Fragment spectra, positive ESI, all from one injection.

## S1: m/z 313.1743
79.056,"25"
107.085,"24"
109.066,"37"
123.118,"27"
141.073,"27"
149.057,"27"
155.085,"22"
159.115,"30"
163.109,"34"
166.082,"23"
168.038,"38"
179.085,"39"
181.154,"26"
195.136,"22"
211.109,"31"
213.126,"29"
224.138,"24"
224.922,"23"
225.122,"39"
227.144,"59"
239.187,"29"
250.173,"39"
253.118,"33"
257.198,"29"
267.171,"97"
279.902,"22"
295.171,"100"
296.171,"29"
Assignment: Fragments with one fitting formula: 123.118 C9H15+. Retention time: 825 s.

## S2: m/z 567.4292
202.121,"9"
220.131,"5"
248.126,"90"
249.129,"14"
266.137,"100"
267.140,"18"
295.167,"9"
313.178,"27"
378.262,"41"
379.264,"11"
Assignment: Ion formula probably C32H59N2O6+. This scan alone may not settle the call. Retention time: 827 s.
Peak formulas, by exact mass: 202.121 C13H16NO+; 220.131 C13H18NO2+; 248.126 C14H18NO3+; 266.137 C14H20NO4+; 313.178 C15H25N2O5+; 378.262 C22H36NO4+

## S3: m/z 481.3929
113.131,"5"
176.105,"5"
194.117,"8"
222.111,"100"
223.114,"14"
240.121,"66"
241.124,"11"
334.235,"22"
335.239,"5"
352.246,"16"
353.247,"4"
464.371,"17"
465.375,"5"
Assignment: Ion C28H53N2O4+, likely [M+NH4]+ of C28H49NO4; structure open. Likely class: Fatty Acyls. Retention time: 826 s.
Peak formulas, by exact mass: 113.131 C8H17+; 176.105 C11H14NO+; 194.117 C11H16NO2+; 222.111 C12H16NO3+; 240.121 C12H18NO4+; 352.246 C20H34NO4+; 464.371 C28H50NO4+ loss of NH3

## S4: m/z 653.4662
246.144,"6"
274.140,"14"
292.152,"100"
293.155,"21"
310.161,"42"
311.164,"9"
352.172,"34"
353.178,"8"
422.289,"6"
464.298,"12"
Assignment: Ion formula probably C36H65N2O8+. This scan alone may not settle the call. Retention time: 828 s.
Peak formulas, by exact mass: 292.152 C16H22NO4+; 422.289 C24H40NO5+; 464.298 C26H42NO6+

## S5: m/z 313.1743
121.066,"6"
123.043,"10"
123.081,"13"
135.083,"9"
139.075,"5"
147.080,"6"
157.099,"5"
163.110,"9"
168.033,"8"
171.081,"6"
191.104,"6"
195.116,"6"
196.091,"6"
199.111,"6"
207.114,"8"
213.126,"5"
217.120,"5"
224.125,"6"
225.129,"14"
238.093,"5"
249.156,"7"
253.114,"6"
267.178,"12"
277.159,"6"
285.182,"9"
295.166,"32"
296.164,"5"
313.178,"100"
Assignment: Neutral losses: H2O to 295.166, CH2O2 + H2O to 249.156. Retention time: 818 s.

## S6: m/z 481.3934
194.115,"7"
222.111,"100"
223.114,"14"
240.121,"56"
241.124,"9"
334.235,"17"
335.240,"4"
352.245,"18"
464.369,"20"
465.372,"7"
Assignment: Ion C28H53N2O4+, likely [M+NH4]+ of C28H49NO4; structure open. Likely class: Fatty Acyls. Retention time: 830 s.
Peak formulas, by exact mass: 194.115 C11H16NO2+; 222.111 C12H16NO3+; 240.121 C12H18NO4+; 352.245 C20H34NO4+; 464.369 C28H50NO4+ loss of NH3

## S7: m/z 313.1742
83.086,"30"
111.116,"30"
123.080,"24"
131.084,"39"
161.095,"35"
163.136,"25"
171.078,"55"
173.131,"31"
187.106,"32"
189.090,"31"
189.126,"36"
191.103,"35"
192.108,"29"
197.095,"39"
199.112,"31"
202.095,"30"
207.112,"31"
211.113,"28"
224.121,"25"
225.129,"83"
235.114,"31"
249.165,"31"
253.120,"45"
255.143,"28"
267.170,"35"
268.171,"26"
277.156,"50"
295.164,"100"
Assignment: Neutral losses: H2O to 295.164, CH2O2 to 267.170. Fragments with one fitting formula: 111.116 C8H15+, 83.086 C6H11+. Retention time: 819 s.

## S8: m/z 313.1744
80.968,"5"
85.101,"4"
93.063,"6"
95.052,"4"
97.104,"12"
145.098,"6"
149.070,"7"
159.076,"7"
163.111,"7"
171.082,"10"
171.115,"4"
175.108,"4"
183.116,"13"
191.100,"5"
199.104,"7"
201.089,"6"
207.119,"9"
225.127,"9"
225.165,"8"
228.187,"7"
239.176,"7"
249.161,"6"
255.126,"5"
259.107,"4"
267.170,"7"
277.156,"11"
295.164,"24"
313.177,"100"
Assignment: Neutral losses: H2O to 295.164, CH2O2 to 267.170. Fragments with one fitting formula: 85.101 C6H13+. Retention time: 822 s.

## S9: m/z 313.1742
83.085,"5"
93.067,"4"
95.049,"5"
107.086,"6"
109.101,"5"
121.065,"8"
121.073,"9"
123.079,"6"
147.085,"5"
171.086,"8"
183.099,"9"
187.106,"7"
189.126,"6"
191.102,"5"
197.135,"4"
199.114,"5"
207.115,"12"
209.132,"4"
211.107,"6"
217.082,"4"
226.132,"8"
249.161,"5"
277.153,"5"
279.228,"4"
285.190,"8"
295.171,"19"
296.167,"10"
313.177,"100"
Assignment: Neutral losses: 2 H2O to 277.153. Fragments with one fitting formula: 107.086 C8H11+, 83.085 C6H11+. Retention time: 817 s.

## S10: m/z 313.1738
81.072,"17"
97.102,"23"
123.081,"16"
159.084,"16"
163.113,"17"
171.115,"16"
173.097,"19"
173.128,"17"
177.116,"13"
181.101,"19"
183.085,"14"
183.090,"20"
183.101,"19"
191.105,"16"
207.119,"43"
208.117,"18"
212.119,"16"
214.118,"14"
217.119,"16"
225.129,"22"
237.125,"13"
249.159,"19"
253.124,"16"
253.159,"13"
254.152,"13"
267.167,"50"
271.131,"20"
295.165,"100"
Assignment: Neutral losses: H2O to 295.165, CH2O2 to 267.167, CH2O2 + H2O to 249.159. Fragments with one fitting formula: 97.102 C7H13+. Retention time: 820 s.

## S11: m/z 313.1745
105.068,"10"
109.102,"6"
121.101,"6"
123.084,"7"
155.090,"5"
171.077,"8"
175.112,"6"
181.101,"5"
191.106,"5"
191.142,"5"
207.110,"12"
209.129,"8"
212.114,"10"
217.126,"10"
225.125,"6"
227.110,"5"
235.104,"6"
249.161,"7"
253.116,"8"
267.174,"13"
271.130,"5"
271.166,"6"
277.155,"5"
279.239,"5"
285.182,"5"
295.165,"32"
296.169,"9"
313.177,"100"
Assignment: Neutral losses: H2O to 295.165, 2 H2O to 277.155, C2H2O to 271.166, CH2O2 + H2O to 249.161. Fragments with one fitting formula: 121.101 C9H13+, 109.102 C8H13+. Retention time: 819 s.

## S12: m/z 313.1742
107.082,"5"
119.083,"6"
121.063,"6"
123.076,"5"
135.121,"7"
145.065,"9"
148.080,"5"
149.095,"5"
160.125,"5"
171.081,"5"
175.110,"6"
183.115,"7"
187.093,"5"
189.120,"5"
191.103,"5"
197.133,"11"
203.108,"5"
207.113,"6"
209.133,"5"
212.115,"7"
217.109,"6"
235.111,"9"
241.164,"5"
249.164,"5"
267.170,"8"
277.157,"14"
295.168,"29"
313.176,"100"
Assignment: Neutral losses: CH2O2 to 267.170. Ranked ion formulas (unconfirmed): C15H25N2O5+ (71% of fragment height). The first would be C15H24N2O5 as [M+H]+. If C15H25N2O5+: fragment formulas: 295.168 C15H23N2O4+, 277.157 C15H21N2O3+, 267.170 C14H23N2O3+, 207.113 C11H15N2O2+, 203.108 C13H15O2+, 191.103 C7H15N2O4+, 183.115 C14H15+, 175.110 C12H15O+, 171.081 C12H11O+, 149.095 C10H13O+, 145.065 C10H9O+, 123.076 C3H11N2O3+, 121.063 C8H9O+, 107.082 C3H11N2O2+. Retention time: 821 s.

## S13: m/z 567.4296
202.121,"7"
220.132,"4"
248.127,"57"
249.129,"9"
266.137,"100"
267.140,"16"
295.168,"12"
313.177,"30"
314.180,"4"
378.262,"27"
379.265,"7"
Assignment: Ion formula probably C32H59N2O6+. This scan alone may not settle the call. Retention time: 826 s.
Peak formulas, by exact mass: 202.121 C13H16NO+; 220.132 C13H18NO2+; 248.127 C14H18NO3+; 266.137 C14H20NO4+; 313.177 C15H25N2O5+; 378.262 C22H36NO4+

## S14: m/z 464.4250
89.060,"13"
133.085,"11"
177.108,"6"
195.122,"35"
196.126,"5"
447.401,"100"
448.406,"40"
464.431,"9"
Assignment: [M+NH4]+ of C26H54O5; a weak lead is 2-[2-[2-(2-octadecoxyethoxy)ethoxy]ethoxy]ethanol, CCCCCCCCCCCCCCCCCCOCCOCCOCCOCCO or something close to it. Retention time: 819 s.
Structure candidates for C26H54O5 [M+NH4]+, most likely first: 2-[2-[2-(2-octadecoxyethoxy)ethoxy]ethoxy]ethanol, CCCCCCCCCCCCCCCCCCOCCOCCOCCOCCO, p=0.37; something else, p=0.63
Peak formulas, by exact mass: 195.122 C8H19O5+; 447.401 C26H55O5+ loss of NH3; 464.431 C26H58NO5+ (precursor)

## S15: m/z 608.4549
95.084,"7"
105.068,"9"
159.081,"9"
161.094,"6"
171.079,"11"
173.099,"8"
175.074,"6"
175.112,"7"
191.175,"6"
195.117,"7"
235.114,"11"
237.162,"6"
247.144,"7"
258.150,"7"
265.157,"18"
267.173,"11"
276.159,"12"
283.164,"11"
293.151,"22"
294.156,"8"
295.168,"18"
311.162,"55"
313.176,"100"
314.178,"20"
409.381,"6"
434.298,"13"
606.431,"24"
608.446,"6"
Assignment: Ranked ion formulas (unconfirmed): C35H62NO7+ (92% of fragment height). Retention time: 827 s.

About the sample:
Species: Euphorbia lathyris
Mass spectrometer: Maxis II q-TOF
Preparation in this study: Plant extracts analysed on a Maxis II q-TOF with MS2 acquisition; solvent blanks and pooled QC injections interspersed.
Material: stem
Dataset: Various plant parts
